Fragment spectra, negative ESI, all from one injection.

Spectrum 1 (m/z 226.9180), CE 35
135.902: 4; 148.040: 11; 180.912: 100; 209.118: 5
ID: Likely inorganic or metal-containing ion.

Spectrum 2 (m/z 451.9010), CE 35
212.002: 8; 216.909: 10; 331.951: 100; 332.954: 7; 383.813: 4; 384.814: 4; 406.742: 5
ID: Likely inorganic or metal-containing ion.

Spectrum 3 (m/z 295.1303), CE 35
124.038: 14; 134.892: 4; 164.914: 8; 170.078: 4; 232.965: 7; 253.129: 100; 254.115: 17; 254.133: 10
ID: Ion formula C14H19N2O5-; adduct and structure open. This scan alone may not settle the call. Some main peaks are unassigned, so the spectrum may be mixed.

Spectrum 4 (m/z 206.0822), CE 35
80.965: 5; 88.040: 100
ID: Tentatively phenylacetylalanine, CC(NC(=O)Cc1ccccc1)C(=O)O (C11H13NO3, [M-H]-). Class: Carboxylic acids and derivatives.
Peak assignments: 88.040 C3H6NO2- loss of C8H6O
Ranked candidates for C11H13NO3 [M-H]-: phenylacetylalanine, CC(NC(=O)Cc1ccccc1)C(=O)O 64% | not listed 36%

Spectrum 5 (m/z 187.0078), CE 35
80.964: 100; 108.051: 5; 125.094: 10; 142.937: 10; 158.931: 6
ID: C7H7O4S-; most likely C7H8O4S as [M-H]-. No structure assigned.

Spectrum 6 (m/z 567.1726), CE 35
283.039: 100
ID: Ion formula C26H31O14-; adduct and structure open. This scan alone may not settle the call.

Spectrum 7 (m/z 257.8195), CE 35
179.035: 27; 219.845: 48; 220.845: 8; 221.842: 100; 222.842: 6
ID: Likely inorganic or metal-containing ion.

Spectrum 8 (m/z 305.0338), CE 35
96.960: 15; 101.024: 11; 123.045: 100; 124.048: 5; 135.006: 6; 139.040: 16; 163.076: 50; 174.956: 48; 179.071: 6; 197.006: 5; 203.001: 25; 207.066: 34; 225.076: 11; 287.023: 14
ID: [M-H]- of C11H14O8S; a weak lead is O=C(O)CCC(O)Cc1cc(O)cc(OS(=O)(=O)O)c1 or something close to it.
Peak assignments: 96.960 HO4S- | 101.024 C4H5O3- | 123.045 C7H7O2- loss of C4H6O6S | 139.040 C7H7O3- loss of C4H6O5S | 163.076 C10H11O2- loss of CH2O6S | 174.956 CH3O8S- loss of C10H10 | 179.071 C10H11O3- loss of CH2O5S | 203.001 C7H7O5S- loss of C4H6O3 | 207.066 C11H11O4- loss of H2O4S | 225.076 C11H13O5- loss of SO3 | 287.023 C11H11O7S- loss of H2O
Ranked candidates for C11H14O8S [M-H]-: O=C(O)CCC(O)Cc1cc(O)cc(OS(=O)(=O)O)c1 34% | 4-Hydroxy-5-(3',4'-dihydroxyphenyl)-valeric acid 4'-sulfate, O=C(O)CCC(O)Cc1ccc(OS(=O)(=O)O)c(O)c1 4% | not listed 62%

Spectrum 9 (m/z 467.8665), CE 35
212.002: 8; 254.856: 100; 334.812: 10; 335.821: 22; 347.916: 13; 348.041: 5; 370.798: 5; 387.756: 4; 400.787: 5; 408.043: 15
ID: Likely inorganic or metal-containing ion.

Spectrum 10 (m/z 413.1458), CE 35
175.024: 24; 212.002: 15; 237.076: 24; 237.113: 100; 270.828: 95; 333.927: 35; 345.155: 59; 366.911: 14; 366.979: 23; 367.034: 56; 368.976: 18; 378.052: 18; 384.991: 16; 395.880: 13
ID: Tentative composition C19H25O10-. Some main peaks are unassigned, so the spectrum may be mixed.

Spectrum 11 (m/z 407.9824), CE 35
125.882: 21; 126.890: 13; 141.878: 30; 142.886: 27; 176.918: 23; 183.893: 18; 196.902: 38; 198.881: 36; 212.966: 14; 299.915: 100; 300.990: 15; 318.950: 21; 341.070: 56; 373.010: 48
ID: Likely inorganic or metal-containing ion.

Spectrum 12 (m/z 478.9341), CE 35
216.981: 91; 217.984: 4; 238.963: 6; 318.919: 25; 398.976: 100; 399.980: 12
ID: Likely inorganic or metal-containing ion.

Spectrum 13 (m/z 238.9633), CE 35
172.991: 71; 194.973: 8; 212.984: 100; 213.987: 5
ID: Likely inorganic or metal-containing ion.

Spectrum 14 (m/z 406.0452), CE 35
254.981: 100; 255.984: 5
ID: Likely inorganic or metal-containing ion.

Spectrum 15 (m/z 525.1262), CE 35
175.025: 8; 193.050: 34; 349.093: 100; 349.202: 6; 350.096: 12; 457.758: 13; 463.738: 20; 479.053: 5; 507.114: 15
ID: C23H25O14-; most likely C23H26O14 as [M-H]-. No structure assigned.
Peak assignments: 175.025 C6H7O6- | 193.050 C10H9O4- | 349.093 C17H17O8- loss of C6H8O6 | 507.114 C23H23O13- loss of H2O

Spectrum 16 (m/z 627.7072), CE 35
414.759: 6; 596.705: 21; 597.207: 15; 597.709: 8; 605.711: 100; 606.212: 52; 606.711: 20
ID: Likely inorganic or metal-containing ion.

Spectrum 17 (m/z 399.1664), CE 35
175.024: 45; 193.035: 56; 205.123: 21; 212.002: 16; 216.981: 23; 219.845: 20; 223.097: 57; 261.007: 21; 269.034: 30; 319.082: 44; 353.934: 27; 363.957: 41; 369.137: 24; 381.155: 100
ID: Tentative composition C19H27O9-.
Peak assignments: 175.024 C6H7O6- | 193.035 C6H9O7- | 205.123 C13H17O2- loss of C6H10O7 | 223.097 C12H15O4- loss of C7H12O5 | 319.082 C16H15O7- loss of C3H12O2 | 381.155 C19H25O8- loss of H2O

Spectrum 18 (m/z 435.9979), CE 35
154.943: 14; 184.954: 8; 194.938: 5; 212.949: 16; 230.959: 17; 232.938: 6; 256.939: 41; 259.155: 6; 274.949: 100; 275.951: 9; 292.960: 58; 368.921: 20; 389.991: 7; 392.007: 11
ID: Likely inorganic or metal-containing ion.

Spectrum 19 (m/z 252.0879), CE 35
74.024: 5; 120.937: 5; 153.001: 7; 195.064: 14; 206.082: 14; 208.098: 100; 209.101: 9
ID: Tentative composition C12H14NO5-.
Peak assignments: 74.024 C2H4NO2- loss of C10H10O3 | 206.082 C11H12NO3- loss of CH2O2 | 208.098 C11H14NO3- loss of CO2

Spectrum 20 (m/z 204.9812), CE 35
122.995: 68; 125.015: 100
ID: Ion formula C6H5O6S-; adduct and structure open. This scan alone may not settle the call. Some main peaks are unassigned, so the spectrum may be mixed.

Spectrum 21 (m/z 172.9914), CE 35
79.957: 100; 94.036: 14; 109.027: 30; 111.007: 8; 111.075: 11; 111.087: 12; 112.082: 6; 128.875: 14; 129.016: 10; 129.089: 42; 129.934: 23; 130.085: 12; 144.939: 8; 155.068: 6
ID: C6H5O4S-; most likely C6H6O4S as [M-H]-. No structure assigned. Some main peaks are unassigned, so the spectrum may be mixed.

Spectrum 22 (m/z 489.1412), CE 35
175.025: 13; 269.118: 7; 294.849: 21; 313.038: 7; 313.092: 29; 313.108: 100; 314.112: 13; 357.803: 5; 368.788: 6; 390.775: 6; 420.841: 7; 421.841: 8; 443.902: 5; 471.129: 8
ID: Tentative composition C24H25O11-.
Peak assignments: 175.025 C6H7O6- | 269.118 C17H17O3- | 313.092 C14H17O8- loss of C10H8O3 | 313.108 C18H17O5- loss of C6H8O6 | 471.129 C24H23O10- loss of H2O
Ranked candidates for C24H26O11 [M-H]-: COc1c(C)c(OC2OC(C(=O)O)C(O)C(O)C2O)c(C)c2c1C(=O)CC(c1cccc(O)c1)O2 20% | not listed 80%

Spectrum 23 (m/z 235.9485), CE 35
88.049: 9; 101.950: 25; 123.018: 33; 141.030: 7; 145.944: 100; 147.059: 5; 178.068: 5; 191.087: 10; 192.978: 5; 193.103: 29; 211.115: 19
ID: Likely inorganic or metal-containing ion.

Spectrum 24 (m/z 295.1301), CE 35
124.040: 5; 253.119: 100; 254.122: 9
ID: C14H19N2O5-; most likely C14H20N2O5 as [M-H]-. No structure assigned.
Peak assignments: 124.040 C6H6NO2- loss of C8H13NO3 | 253.119 C12H17N2O4- loss of C2H2O
Ranked candidates for C14H20N2O5 [M-H]-: CC(=O)NC(CCCCn1c(C=O)ccc1CO)C(=O)O (in silico) 10% | not listed 90%

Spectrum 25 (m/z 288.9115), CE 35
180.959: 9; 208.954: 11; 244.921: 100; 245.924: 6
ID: Likely inorganic or metal-containing ion.

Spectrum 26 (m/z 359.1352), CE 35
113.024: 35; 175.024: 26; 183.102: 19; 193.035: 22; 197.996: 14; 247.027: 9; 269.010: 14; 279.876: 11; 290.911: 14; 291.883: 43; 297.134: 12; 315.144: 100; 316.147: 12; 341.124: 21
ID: Tentative composition C16H23O9-.
Peak assignments: 113.024 C5H5O3- | 175.024 C6H7O6- loss of C10H16O3 | 183.102 C10H15O3- loss of C6H8O6 | 193.035 C6H9O7- loss of C10H14O2 | 297.134 C15H21O6- loss of CH2O3 | 315.144 C15H23O7- loss of CO2 | 341.124 C16H21O8- loss of H2O
Ranked candidates for C16H24O9 [M-H]-: CC(=CC1C(C(=O)OC2OC(C(=O)O)C(O)C(O)C2O)C1(C)C)CO 38% | not listed 62%

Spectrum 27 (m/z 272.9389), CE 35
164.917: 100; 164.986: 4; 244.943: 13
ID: Likely inorganic or metal-containing ion.

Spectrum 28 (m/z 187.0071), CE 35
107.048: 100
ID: C7H7O4S-; most likely C7H8O4S as [M-H]-. No structure assigned. Some main peaks are unassigned, so the spectrum may be mixed.

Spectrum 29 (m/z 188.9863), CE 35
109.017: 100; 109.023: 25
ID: Tentative composition C6H5O5S-. This scan alone may not settle the call. Some main peaks are unassigned, so the spectrum may be mixed.
